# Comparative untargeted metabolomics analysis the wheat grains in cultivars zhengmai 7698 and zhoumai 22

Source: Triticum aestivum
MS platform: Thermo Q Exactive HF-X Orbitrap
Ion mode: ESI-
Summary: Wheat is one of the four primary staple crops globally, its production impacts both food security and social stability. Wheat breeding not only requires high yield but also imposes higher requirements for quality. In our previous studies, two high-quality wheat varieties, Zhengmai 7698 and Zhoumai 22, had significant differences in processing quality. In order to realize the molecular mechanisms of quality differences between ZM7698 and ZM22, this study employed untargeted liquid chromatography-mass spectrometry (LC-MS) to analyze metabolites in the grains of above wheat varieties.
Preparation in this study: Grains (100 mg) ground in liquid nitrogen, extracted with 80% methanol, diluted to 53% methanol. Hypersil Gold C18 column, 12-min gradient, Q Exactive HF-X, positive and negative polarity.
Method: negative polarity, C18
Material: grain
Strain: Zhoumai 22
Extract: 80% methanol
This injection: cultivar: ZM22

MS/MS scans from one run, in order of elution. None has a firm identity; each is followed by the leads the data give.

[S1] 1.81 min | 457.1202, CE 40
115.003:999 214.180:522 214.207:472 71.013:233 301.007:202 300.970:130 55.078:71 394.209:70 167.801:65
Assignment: Tentative composition C16H25O15-.

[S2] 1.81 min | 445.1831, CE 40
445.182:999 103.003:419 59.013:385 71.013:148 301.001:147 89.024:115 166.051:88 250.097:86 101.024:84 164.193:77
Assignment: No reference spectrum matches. No formula scored well. The spectrum may be mixed.

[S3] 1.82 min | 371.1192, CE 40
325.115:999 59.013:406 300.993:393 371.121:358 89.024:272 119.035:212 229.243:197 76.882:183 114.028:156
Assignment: Ion formula C13H23O12-; adduct and structure open. Another ion of the same compound would help confirm this.

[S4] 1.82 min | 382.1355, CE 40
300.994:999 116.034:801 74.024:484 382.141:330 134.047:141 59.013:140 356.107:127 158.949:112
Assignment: Tentative composition C14H24NO11-. This scan alone may not settle the call. Confidence 0.77.

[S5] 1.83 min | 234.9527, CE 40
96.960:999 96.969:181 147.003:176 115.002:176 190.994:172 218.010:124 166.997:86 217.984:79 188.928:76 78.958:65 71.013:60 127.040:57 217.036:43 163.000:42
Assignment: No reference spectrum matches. No formula scored well. The spectrum may be mixed.

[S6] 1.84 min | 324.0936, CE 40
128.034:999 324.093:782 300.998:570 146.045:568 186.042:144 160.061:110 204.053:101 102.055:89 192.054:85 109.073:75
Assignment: Tentative composition C11H18NO10-. Confidence 0.59.
Chance of each structure for C11H19NO10 [M-H]-: 0.37 O=C(O)CCC(NC(=O)C(O)C(O)C(O)C(O)CO)C(=O)O; 0.05 O=C(O)CCC(NCC(O)C(O)C(O)C(O)C(=O)O)C(=O)O; 0.05 NC(CCC(=O)OC(=O)C(O)C(O)C(O)C(O)CO)C(=O)O; 0.53 something else

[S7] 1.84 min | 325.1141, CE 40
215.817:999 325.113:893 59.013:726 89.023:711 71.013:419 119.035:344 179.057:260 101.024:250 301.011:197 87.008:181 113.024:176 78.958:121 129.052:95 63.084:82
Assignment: Ion C12H21O10-, likely [M-H]- of C12H22O10; structure open. Confidence 0.95.
Chance of each structure for C12H22O10 [M-H]-: 0.39 Neohesperidose, CC1OC(OC2C(O)OC(CO)C(O)C2O)C(O)C(O)C1O; 0.15 Robinose, CC1OC(OCC2OC(O)C(O)C(O)C2O)C(O)C(O)C1O; 0.05 alpha-fucosyl-(1->2)-galactose, CC1OC(OC(C=O)C(O)C(O)C(O)CO)C(O)C(O)C1O; 0.05 OCC1OC(OC2OC(CO)C(O)C(O)C2O)C(O)CC1O; 0.36 something else

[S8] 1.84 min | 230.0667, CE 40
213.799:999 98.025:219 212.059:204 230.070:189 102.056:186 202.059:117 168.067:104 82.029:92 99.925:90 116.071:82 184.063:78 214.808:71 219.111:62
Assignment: Tentative composition C9H12NO6-. This scan alone may not settle the call. Some main peaks are unassigned, so the spectrum may be mixed.

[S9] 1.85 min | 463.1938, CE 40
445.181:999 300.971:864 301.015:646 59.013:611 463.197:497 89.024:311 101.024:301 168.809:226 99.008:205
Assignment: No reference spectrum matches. No formula scored well. Neutral losses: H2O to 445.181.

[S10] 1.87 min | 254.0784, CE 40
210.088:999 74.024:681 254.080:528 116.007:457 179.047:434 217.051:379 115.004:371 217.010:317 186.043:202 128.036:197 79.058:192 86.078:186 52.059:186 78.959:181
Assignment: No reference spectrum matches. No formula scored well. Neutral losses: CO2 to 210.088.

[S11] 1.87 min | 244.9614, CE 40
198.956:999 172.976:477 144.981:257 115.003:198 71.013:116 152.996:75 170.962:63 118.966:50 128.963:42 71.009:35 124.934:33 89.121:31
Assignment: Reads as inorganic or metal-containing ion. Confidence 0.80.

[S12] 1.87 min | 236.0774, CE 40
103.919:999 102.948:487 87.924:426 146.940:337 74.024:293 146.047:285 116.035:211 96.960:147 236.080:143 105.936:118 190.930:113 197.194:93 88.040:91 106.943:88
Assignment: Tentative composition C8H14NO7-. This spectrum alone may not be enough to confirm it. Some main peaks are unassigned, so the spectrum may be mixed. The spectrum may be mixed.

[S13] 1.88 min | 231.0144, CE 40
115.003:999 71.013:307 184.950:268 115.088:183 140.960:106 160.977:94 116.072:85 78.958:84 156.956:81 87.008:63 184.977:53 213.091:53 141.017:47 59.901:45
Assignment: Possibly a dimer of the ion at 115.003. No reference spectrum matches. No formula scored well.

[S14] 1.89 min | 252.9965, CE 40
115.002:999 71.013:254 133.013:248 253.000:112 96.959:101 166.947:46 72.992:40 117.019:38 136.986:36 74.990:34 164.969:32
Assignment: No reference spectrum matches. Ranked ion formulas (unconfirmed): C6H9N2O5S2- 0.29.

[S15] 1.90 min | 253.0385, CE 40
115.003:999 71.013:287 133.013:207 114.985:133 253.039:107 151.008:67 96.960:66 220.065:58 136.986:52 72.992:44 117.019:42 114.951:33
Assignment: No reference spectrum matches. Ranked ion formulas (unconfirmed): C8H13O7S- 0.26. The spectrum may be mixed.

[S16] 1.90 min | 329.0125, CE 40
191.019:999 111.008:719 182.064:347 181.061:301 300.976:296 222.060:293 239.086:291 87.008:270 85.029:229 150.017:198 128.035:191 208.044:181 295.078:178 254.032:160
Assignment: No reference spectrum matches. No formula scored well. The spectrum may be mixed.

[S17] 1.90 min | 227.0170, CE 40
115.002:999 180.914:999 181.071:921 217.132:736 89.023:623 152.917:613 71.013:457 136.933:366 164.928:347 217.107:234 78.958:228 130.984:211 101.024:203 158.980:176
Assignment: Ion formula C7H8NaO7-; adduct and structure open. Another ion of the same compound would help confirm this. Some main peaks are unassigned, so the spectrum may be mixed. The spectrum may be mixed.

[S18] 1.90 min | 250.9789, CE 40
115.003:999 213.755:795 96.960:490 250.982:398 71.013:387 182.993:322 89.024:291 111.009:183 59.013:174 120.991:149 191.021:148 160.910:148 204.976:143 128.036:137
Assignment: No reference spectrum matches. No formula scored well. The spectrum may be mixed.

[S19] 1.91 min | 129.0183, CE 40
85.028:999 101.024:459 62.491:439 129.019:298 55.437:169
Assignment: Ion C5H5O4-, likely [M-H]- of C5H6O4; structure open. Confidence 0.80.

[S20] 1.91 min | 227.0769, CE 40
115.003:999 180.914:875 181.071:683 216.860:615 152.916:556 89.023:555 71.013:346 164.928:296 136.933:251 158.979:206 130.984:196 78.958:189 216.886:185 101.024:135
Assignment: Ion formula C7H15O8-; adduct and structure open. Some main peaks are unassigned, so the spectrum may be mixed. The spectrum may be mixed.

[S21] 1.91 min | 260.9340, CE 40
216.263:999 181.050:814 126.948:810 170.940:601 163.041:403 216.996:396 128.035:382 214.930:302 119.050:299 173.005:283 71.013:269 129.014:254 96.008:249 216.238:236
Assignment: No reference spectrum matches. No formula scored well. The spectrum may be mixed.

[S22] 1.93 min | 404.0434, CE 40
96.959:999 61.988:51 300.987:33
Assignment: Reads as inorganic or metal-containing ion. This scan alone may not settle the call. Confidence 0.78.

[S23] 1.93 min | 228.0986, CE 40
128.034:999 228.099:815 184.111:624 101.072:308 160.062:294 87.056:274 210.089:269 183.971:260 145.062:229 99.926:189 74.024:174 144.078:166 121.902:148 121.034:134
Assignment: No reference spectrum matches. No formula scored well.

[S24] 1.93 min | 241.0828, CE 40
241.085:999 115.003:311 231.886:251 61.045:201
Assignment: Reads as inorganic or metal-containing ion. This scan alone may not settle the call. Confidence 0.78.

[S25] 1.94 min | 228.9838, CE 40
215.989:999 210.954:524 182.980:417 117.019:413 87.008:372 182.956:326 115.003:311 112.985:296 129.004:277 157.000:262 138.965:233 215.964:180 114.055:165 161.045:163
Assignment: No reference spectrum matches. No formula scored well. The spectrum may be mixed.

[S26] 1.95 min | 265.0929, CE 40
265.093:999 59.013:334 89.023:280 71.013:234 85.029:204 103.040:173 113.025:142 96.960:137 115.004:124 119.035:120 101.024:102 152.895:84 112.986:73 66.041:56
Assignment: Ion formula C10H17O8-; adduct and structure open. This scan alone may not settle the call. Confidence 0.97.

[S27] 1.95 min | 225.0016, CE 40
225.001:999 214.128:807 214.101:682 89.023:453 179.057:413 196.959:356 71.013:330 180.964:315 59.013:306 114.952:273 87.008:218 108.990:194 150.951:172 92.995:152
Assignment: Ion formula C7H6NaO7-; adduct and structure open. Another ion of the same compound would help confirm this. Some main peaks are unassigned, so the spectrum may be mixed. The spectrum may be mixed.

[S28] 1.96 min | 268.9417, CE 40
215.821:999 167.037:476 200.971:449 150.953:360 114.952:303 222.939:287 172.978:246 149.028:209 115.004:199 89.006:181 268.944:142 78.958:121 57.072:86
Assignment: Reads as inorganic or metal-containing ion. Confidence 0.80. The spectrum may be mixed.

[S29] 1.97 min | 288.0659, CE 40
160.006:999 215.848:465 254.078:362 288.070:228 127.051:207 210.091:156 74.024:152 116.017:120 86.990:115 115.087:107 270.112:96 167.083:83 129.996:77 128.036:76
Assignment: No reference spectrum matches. No formula scored well.
